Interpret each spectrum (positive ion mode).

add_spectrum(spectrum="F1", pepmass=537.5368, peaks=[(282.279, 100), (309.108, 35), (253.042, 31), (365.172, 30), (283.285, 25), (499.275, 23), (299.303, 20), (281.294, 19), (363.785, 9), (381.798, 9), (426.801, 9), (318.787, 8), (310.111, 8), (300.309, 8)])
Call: Likely N-[2-(hexadecanoylamino)ethyl]hexadecanamide, CCCCCCCCCCCCCCCC(=O)NCCNC(=O)CCCCCCCCCCCCCCC or a close isomer (C34H68N2O2, [M+H]+). Observed at 591 s.

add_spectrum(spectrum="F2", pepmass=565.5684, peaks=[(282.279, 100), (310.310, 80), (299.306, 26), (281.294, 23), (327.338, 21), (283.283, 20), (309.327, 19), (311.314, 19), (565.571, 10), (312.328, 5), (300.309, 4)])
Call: Likely N-[2-(hexadecanoylamino)ethyl]octadecanamide, CCCCCCCCCCCCCCCCCC(=O)NCCNC(=O)CCCCCCCCCCCCCCC or a close isomer (C36H72N2O2, [M+H]+). (p = 0.73). Observed at 596 s.
Fragment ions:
- 281.294 C18H37N2+
- 282.279 C18H36NO+
- 299.306 C18H39N2O+
- 309.327 C20H41N2+
- 310.310 C20H40NO+
- 327.338 C20H43N2O+
- 565.571 C36H73N2O2+ precursor
Ranked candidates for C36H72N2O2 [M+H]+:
- N-[2-(hexadecanoylamino)ethyl]octadecanamide, CCCCCCCCCCCCCCCCCC(=O)NCCNC(=O)CCCCCCCCCCCCCCC 0.73
- something else 0.27

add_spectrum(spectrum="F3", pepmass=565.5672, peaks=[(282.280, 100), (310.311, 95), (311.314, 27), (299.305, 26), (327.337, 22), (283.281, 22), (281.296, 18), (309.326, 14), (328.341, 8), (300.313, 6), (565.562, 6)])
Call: Ion formula C36H73N2O2+; adduct and structure open. Class: Fatty Acyls. (p = 1.00). Observed at 598 s.
Fragment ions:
- 281.296 C18H37N2+
- 299.305 C18H39N2O+
- 309.326 C20H41N2+
- 310.311 C20H40NO+
- 327.337 C20H43N2O+
- 565.562 C36H73N2O2+ precursor

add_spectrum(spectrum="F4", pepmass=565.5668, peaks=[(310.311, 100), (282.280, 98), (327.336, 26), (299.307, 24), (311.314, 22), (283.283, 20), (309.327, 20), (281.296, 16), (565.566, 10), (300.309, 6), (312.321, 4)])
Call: Likely N-[2-(hexadecanoylamino)ethyl]octadecanamide, CCCCCCCCCCCCCCCCCC(=O)NCCNC(=O)CCCCCCCCCCCCCCC or a close isomer (C36H72N2O2, [M+H]+). (p = 0.73). Observed at 599 s.
Fragment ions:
- 281.296 C18H37N2+
- 282.280 C18H36NO+
- 299.307 C18H39N2O+
- 309.327 C20H41N2+
- 310.311 C20H40NO+
- 327.336 C20H43N2O+
- 565.566 C36H73N2O2+ precursor
Ranked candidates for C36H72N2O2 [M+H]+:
- N-[2-(hexadecanoylamino)ethyl]octadecanamide, CCCCCCCCCCCCCCCCCC(=O)NCCNC(=O)CCCCCCCCCCCCCCC 0.73
- something else 0.27

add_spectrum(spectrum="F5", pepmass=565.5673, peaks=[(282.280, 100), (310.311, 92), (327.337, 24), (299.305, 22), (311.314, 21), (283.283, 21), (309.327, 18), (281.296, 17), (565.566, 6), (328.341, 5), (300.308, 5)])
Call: Likely N-[2-(hexadecanoylamino)ethyl]octadecanamide, CCCCCCCCCCCCCCCCCC(=O)NCCNC(=O)CCCCCCCCCCCCCCC or a close isomer (C36H72N2O2, [M+H]+). Class: Fatty Acyls. (p = 0.73). Observed at 601 s.
Fragment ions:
- 281.296 C18H37N2+
- 282.280 C18H36NO+
- 299.305 C18H39N2O+
- 309.327 C20H41N2+
- 310.311 C20H40NO+
- 327.337 C20H43N2O+
- 565.566 C36H73N2O2+ precursor
Ranked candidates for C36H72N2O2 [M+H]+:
- N-[2-(hexadecanoylamino)ethyl]octadecanamide, CCCCCCCCCCCCCCCCCC(=O)NCCNC(=O)CCCCCCCCCCCCCCC 0.73
- something else 0.27

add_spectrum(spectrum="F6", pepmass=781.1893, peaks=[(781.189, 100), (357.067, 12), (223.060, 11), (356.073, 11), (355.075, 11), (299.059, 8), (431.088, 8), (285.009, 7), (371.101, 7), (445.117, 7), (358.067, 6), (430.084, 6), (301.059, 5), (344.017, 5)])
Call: Reads as siloxane background ion. (p = 0.95). Observed at 603 s.

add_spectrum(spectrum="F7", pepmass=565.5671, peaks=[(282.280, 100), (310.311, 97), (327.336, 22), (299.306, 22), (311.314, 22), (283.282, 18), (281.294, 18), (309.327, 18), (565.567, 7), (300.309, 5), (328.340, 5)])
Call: Likely N-[2-(hexadecanoylamino)ethyl]octadecanamide, CCCCCCCCCCCCCCCCCC(=O)NCCNC(=O)CCCCCCCCCCCCCCC or a close isomer (C36H72N2O2, [M+H]+). (p = 0.73). Observed at 604 s.
Fragment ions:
- 281.294 C18H37N2+
- 282.280 C18H36NO+
- 299.306 C18H39N2O+
- 309.327 C20H41N2+
- 310.311 C20H40NO+
- 327.336 C20H43N2O+
- 565.567 C36H73N2O2+ precursor
Ranked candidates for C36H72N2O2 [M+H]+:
- N-[2-(hexadecanoylamino)ethyl]octadecanamide, CCCCCCCCCCCCCCCCCC(=O)NCCNC(=O)CCCCCCCCCCCCCCC 0.73
- something else 0.27

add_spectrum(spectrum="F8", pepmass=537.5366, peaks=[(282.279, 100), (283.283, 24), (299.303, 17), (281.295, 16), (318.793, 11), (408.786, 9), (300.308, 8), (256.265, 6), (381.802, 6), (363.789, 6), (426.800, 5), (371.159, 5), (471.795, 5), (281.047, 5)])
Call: Tentatively N-[2-(hexadecanoylamino)ethyl]hexadecanamide, CCCCCCCCCCCCCCCC(=O)NCCNC(=O)CCCCCCCCCCCCCCC or a related isomer (C34H68N2O2, [M+H]+). Class: Fatty Acyls. (p = 0.64). Observed at 605 s.
Fragment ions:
- 281.295 C18H37N2+
- 282.279 C18H36NO+
Ranked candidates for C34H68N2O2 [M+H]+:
- N-[2-(hexadecanoylamino)ethyl]hexadecanamide, CCCCCCCCCCCCCCCC(=O)NCCNC(=O)CCCCCCCCCCCCCCC 0.64
- something else 0.36

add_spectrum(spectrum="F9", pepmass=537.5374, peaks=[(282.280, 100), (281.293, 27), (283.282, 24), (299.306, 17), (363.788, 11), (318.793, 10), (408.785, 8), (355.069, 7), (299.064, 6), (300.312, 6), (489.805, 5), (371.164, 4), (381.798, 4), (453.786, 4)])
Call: Tentatively N-[2-(hexadecanoylamino)ethyl]hexadecanamide, CCCCCCCCCCCCCCCC(=O)NCCNC(=O)CCCCCCCCCCCCCCC or a related isomer (C34H68N2O2, [M+H]+). This scan alone may not settle the call. (p = 0.66). Observed at 609 s.
Fragment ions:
- 282.280 C18H36NO+
- 299.306 C18H39N2O+
Ranked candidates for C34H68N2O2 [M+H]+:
- N-[2-(hexadecanoylamino)ethyl]hexadecanamide, CCCCCCCCCCCCCCCC(=O)NCCNC(=O)CCCCCCCCCCCCCCC 0.66
- something else 0.34

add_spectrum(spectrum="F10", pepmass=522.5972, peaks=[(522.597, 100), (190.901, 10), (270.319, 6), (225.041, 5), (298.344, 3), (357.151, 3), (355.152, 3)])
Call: Best ion formula, uncertain: C36H76N+. This scan alone may not settle the call. Observed at 632 s.

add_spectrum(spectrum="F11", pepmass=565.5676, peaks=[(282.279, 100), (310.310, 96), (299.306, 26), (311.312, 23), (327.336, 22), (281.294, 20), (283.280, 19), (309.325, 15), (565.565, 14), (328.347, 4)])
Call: Likely N-[2-(hexadecanoylamino)ethyl]octadecanamide, CCCCCCCCCCCCCCCCCC(=O)NCCNC(=O)CCCCCCCCCCCCCCC or a close isomer (C36H72N2O2, [M+H]+). Class: Fatty Acyls. (p = 0.73). Observed at 635 s.
Fragment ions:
- 281.294 C18H37N2+
- 282.279 C18H36NO+
- 299.306 C18H39N2O+
- 310.310 C20H40NO+
- 327.336 C20H43N2O+
- 565.565 C36H73N2O2+ precursor
Ranked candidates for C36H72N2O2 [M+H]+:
- N-[2-(hexadecanoylamino)ethyl]octadecanamide, CCCCCCCCCCCCCCCCCC(=O)NCCNC(=O)CCCCCCCCCCCCCCC 0.73
- something else 0.27

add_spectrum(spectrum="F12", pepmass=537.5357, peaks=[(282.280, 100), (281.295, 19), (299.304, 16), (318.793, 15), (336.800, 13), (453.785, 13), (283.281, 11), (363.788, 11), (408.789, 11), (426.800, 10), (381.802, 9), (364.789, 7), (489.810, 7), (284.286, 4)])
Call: Tentatively N-[2-(hexadecanoylamino)ethyl]hexadecanamide, CCCCCCCCCCCCCCCC(=O)NCCNC(=O)CCCCCCCCCCCCCCC or a related isomer (C34H68N2O2, [M+H]+). (p = 0.64). Observed at 639 s.
Fragment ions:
- 281.295 C18H37N2+
- 282.280 C18H36NO+
Ranked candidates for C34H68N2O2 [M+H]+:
- N-[2-(hexadecanoylamino)ethyl]hexadecanamide, CCCCCCCCCCCCCCCC(=O)NCCNC(=O)CCCCCCCCCCCCCCC 0.64
- something else 0.36

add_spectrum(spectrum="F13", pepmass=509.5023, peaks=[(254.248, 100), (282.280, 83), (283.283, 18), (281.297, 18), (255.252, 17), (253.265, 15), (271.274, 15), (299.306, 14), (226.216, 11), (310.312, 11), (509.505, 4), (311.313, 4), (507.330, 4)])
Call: Tentatively N-[2-(tetradecanoylamino)ethyl]hexadecanamide, CCCCCCCCCCCCCCCC(=O)NCCNC(=O)CCCCCCCCCCCCC or a related isomer (C32H64N2O2, [M+H]+). (p = 0.50). Observed at 643 s.
Fragment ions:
- 226.216 C14H28NO+
- 254.248 C16H32NO+
- 271.274 C16H35N2O+
- 282.280 C18H36NO+
- 299.306 C18H39N2O+
- 509.505 C32H65N2O2+ precursor
Ranked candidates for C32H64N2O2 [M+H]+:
- N-[2-(tetradecanoylamino)ethyl]hexadecanamide, CCCCCCCCCCCCCCCC(=O)NCCNC(=O)CCCCCCCCCCCCC 0.50
- something else 0.50

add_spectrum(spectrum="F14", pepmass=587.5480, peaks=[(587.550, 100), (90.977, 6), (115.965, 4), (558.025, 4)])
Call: Reads as inorganic or metal-containing ion. This scan alone may not settle the call. (p = 0.78). Observed at 667 s.

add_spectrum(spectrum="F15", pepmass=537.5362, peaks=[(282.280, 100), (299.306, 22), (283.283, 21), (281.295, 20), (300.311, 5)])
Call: Ion formula C34H69N2O2+; adduct and structure open. Observed at 691 s.

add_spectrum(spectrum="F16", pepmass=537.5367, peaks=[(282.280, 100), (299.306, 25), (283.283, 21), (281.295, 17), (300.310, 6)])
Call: Tentatively N-[2-(hexadecanoylamino)ethyl]hexadecanamide, CCCCCCCCCCCCCCCC(=O)NCCNC(=O)CCCCCCCCCCCCCCC or a related isomer (C34H68N2O2, [M+H]+). (p = 0.68). Observed at 692 s.
Fragment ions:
- 281.295 C18H37N2+
- 282.280 C18H36NO+
- 299.306 C18H39N2O+
Ranked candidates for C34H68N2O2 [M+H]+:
- N-[2-(hexadecanoylamino)ethyl]hexadecanamide, CCCCCCCCCCCCCCCC(=O)NCCNC(=O)CCCCCCCCCCCCCCC 0.68
- something else 0.32

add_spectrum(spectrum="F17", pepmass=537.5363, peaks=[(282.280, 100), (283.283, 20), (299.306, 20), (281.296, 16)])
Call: Tentatively N-[2-(hexadecanoylamino)ethyl]hexadecanamide, CCCCCCCCCCCCCCCC(=O)NCCNC(=O)CCCCCCCCCCCCCCC or a related isomer (C34H68N2O2, [M+H]+). (p = 0.68). Observed at 695 s.
Fragment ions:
- 281.296 C18H37N2+
- 282.280 C18H36NO+
- 299.306 C18H39N2O+
Ranked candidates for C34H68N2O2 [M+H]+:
- N-[2-(hexadecanoylamino)ethyl]hexadecanamide, CCCCCCCCCCCCCCCC(=O)NCCNC(=O)CCCCCCCCCCCCCCC 0.68
- something else 0.32

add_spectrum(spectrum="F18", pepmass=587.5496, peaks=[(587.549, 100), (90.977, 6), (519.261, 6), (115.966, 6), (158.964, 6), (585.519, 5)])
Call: Reads as inorganic or metal-containing ion. (p = 0.65). Observed at 700 s.

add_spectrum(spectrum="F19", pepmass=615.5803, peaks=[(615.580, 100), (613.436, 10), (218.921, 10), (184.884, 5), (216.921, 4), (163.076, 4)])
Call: Reads as inorganic or metal-containing ion. This scan alone may not settle the call. (p = 0.78). Observed at 720 s.

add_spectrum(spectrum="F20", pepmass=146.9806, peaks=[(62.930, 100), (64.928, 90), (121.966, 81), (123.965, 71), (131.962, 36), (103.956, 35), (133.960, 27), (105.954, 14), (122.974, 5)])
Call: Reads as inorganic or metal-containing ion. (p = 0.80). Observed at 721 s.

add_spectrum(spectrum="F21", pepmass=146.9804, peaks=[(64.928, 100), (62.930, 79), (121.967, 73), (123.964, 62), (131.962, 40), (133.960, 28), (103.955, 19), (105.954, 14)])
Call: Reads as inorganic or metal-containing ion. (p = 0.80). Observed at 723 s.

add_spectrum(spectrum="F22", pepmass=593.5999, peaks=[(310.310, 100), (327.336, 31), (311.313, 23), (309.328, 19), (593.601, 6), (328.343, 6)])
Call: Likely CCCCCCCCCCCCCCCCCC(=O)NCCNC(=O)CCCCCCCCCCCCCCCCC or a close isomer (C38H76N2O2, [M+H]+). (p = 0.75). Observed at 725 s.
Fragment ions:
- 309.328 C20H41N2+
- 310.310 C20H40NO+
- 327.336 C20H43N2O+
- 593.601 C38H77N2O2+ precursor
Ranked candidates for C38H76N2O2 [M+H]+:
- CCCCCCCCCCCCCCCCCC(=O)NCCNC(=O)CCCCCCCCCCCCCCCCC 0.75
- something else 0.25

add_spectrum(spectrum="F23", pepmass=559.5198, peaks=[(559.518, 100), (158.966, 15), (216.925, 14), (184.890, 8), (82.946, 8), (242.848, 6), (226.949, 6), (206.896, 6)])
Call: Reads as inorganic or metal-containing ion. (p = 0.80). Observed at 727 s.

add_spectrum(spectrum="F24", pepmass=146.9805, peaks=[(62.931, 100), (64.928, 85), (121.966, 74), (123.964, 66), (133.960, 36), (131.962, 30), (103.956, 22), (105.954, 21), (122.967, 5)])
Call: Reads as inorganic or metal-containing ion. (p = 0.80). Observed at 731 s.

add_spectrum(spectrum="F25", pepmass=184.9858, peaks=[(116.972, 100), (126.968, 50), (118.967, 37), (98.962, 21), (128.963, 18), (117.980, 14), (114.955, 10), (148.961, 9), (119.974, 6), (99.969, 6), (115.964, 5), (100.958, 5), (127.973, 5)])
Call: Reads as inorganic or metal-containing ion. (p = 0.80). Observed at 734 s.

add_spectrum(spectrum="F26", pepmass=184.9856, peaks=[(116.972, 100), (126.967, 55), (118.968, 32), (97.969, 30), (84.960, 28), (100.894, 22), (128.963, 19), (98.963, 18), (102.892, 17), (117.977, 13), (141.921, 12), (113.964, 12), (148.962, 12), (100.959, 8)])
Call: Reads as inorganic or metal-containing ion. (p = 0.80). Observed at 737 s.

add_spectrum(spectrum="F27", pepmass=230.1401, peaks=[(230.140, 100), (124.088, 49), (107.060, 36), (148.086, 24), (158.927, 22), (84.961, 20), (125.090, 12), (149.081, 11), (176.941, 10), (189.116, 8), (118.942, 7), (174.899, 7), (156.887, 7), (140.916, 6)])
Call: Best ion formula, uncertain: C12H16N5+. This scan alone may not settle the call. Observed at 739 s.

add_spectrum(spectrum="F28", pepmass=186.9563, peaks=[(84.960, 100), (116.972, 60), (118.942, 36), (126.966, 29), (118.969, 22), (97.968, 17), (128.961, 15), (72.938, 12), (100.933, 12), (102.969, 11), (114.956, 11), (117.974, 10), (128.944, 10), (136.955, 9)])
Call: Reads as inorganic or metal-containing ion. (p = 0.80). Observed at 745 s.

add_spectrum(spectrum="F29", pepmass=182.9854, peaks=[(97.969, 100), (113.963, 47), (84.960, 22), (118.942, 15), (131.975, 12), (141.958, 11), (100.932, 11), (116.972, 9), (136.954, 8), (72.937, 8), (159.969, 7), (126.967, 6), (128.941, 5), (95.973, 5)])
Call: Reads as inorganic or metal-containing ion. (p = 0.80). Observed at 746 s.

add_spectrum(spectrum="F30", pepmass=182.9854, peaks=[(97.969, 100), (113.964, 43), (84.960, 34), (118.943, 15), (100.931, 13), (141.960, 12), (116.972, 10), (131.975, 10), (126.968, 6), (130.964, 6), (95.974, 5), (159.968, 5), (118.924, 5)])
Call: Reads as inorganic or metal-containing ion. (p = 0.80). Observed at 752 s.

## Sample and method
Organism or sample type: Acinonyx jubatus
MS platform: maXis
Time: day 16 of diet change
Material: feces
Health: healthy
Project: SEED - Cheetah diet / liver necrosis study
